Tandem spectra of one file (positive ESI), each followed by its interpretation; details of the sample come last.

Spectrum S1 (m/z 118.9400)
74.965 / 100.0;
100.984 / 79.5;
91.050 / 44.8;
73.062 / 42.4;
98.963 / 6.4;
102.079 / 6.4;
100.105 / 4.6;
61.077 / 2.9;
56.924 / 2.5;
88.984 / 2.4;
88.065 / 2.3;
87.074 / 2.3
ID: Reads as inorganic or metal-containing ion. Retention 308 s.

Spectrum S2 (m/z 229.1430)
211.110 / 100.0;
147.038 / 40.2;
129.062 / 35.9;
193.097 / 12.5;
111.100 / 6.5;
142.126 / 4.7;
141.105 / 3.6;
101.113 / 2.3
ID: Ion formula probably C12H21O4+. A better scan would help confirm this. Some main peaks are unassigned, so the spectrum may be mixed. Retention 309 s.

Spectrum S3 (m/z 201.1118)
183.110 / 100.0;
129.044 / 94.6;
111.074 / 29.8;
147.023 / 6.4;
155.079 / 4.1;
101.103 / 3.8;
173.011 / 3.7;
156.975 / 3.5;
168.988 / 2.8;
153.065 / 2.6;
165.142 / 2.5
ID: Ion formula probably C10H17O4+. A better scan would help confirm this. Some main peaks are unassigned, so the spectrum may be mixed. Retention 309 s.

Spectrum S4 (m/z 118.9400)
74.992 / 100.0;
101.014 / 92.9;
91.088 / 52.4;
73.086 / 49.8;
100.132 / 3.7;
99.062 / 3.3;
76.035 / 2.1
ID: Reads as inorganic or metal-containing ion. A better scan would help confirm this. Retention 309 s.

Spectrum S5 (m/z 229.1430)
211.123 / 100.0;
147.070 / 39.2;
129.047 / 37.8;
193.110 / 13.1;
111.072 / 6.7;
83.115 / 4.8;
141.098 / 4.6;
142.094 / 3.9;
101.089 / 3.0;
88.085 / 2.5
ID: The ion is C12H21O4+. A better scan would help confirm this. Some main peaks are unassigned, so the spectrum may be mixed. Retention 310 s.

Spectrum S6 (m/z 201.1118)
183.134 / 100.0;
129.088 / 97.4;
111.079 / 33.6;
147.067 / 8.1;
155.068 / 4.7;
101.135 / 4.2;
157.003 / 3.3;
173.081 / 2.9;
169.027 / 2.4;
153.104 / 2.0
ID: Ion formula probably C10H17O4+. A better scan would help confirm this. Some main peaks are unassigned, so the spectrum may be mixed. Retention 310 s.

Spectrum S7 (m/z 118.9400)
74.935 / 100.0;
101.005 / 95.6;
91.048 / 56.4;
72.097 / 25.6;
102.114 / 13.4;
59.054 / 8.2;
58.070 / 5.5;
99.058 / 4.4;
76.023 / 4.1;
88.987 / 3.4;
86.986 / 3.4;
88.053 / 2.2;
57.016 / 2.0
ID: Reads as inorganic or metal-containing ion. A better scan would help confirm this. Retention 311 s.

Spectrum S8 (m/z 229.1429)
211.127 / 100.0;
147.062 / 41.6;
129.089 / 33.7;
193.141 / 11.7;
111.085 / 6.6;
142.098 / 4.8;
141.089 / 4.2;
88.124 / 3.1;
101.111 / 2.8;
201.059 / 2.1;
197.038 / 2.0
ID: Ion formula probably C12H21O4+. A better scan would help confirm this. Some main peaks are unassigned, so the spectrum may be mixed. Retention 311 s.

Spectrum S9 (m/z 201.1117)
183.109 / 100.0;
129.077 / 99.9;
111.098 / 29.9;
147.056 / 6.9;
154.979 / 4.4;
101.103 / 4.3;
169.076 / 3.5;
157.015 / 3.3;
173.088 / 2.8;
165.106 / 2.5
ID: Ion formula probably C10H17O4+. A better scan would help confirm this. Some main peaks are unassigned, so the spectrum may be mixed. Retention 311 s.

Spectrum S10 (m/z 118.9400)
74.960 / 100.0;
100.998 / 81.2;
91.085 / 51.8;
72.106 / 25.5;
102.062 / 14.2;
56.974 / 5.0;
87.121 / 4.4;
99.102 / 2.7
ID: Reads as inorganic or metal-containing ion. A better scan would help confirm this. Retention 312 s.

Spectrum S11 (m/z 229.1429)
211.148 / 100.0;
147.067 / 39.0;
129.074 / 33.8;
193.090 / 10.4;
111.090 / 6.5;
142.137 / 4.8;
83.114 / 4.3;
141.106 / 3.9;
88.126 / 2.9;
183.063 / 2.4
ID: Ion formula probably C12H21O4+. A better scan would help confirm this. Some main peaks are unassigned, so the spectrum may be mixed. Retention 312 s.

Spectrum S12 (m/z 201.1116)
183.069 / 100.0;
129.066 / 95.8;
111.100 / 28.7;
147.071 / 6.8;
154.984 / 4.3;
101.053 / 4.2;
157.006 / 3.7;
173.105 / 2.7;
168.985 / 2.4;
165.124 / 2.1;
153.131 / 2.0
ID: Ion formula probably C10H17O4+. A better scan would help confirm this. Some main peaks are unassigned, so the spectrum may be mixed. Retention 313 s.

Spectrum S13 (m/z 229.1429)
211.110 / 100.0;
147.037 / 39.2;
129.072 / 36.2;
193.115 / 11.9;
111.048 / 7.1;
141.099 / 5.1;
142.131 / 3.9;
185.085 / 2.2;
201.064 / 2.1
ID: The ion is C12H21O4+. A better scan would help confirm this. Some main peaks are unassigned, so the spectrum may be mixed. Retention 313 s.

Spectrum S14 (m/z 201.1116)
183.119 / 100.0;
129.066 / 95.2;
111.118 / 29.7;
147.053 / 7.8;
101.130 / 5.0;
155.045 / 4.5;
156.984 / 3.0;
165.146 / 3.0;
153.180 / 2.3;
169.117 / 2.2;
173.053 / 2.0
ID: Ion formula probably C10H17O4+. A better scan would help confirm this. Some main peaks are unassigned, so the spectrum may be mixed. Retention 314 s.

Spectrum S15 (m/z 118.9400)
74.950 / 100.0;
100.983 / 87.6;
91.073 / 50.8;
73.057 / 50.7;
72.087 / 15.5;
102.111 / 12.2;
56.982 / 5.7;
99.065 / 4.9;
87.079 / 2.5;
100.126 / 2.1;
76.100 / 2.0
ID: Reads as inorganic or metal-containing ion. A better scan would help confirm this. Retention 314 s.

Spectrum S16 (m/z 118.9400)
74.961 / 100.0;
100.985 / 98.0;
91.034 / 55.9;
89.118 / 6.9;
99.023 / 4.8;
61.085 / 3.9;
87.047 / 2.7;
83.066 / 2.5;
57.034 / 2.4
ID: Reads as inorganic or metal-containing ion. A better scan would help confirm this. Retention 315 s.

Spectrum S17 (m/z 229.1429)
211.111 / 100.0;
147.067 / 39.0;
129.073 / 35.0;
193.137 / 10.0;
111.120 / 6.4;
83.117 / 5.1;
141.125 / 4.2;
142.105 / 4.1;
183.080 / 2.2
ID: Ion formula probably C12H21O4+. A better scan would help confirm this. Some main peaks are unassigned, so the spectrum may be mixed. Retention 316 s.

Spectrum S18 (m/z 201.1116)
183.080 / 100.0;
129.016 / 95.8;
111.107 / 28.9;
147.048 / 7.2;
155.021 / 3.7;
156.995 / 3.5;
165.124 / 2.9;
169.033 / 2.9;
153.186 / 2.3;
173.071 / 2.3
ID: Ion formula probably C10H17O4+. A better scan would help confirm this. Some main peaks are unassigned, so the spectrum may be mixed. Retention 316 s.

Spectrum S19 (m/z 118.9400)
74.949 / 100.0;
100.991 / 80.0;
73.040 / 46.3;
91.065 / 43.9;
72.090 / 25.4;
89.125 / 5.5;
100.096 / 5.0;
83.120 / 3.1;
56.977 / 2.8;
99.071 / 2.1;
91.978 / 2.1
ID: Reads as inorganic or metal-containing ion. A better scan would help confirm this. Retention 316 s.

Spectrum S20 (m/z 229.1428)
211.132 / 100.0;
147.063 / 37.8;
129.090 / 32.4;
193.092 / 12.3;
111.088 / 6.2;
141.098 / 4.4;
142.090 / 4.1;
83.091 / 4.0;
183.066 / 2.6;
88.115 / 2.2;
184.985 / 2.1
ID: C12H21O4+; most likely C12H20O4 as [M+H]+. No structure assigned. A better scan would help confirm this. Retention 317 s.
Peaks:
- 211.132 = C12H19O3+ loss of H2O
- 129.090 = C7H13O2+

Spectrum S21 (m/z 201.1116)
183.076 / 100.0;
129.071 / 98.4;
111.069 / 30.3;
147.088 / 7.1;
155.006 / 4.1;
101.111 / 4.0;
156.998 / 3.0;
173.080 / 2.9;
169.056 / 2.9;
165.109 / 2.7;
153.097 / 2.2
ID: Ion formula probably C10H17O4+. A better scan would help confirm this. Some main peaks are unassigned, so the spectrum may be mixed. Retention 317 s.

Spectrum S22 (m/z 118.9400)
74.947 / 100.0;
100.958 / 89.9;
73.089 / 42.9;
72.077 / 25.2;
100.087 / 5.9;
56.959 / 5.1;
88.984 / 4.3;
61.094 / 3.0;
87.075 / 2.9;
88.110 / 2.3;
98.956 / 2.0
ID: Reads as inorganic or metal-containing ion. A better scan would help confirm this. Retention 317 s.

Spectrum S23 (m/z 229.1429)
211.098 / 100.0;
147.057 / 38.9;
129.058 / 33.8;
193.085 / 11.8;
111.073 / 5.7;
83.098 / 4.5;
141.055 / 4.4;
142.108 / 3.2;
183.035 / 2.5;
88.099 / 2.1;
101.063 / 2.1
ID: The ion is C12H21O4+. A better scan would help confirm this. Some main peaks are unassigned, so the spectrum may be mixed. Retention 318 s.

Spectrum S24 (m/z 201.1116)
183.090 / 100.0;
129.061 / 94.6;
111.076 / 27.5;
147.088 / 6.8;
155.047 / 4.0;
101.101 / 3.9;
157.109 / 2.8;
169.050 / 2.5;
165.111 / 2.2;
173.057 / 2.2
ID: Ion formula probably C10H17O4+. A better scan would help confirm this. Some main peaks are unassigned, so the spectrum may be mixed. Retention 318 s.

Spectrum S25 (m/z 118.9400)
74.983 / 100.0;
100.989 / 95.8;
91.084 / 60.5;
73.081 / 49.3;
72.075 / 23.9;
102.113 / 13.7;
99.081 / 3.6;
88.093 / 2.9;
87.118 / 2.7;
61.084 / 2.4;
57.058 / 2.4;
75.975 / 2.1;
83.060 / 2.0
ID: Reads as inorganic or metal-containing ion. A better scan would help confirm this. Retention 318 s.

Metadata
Organism or sample type: Homo sapiens
Mass spectrometer: LTQ Orbitrap Velos (Thermo Scientific)
Preparation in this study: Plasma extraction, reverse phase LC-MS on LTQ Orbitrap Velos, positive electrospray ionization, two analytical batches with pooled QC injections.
Material: maternal plasma
Dataset: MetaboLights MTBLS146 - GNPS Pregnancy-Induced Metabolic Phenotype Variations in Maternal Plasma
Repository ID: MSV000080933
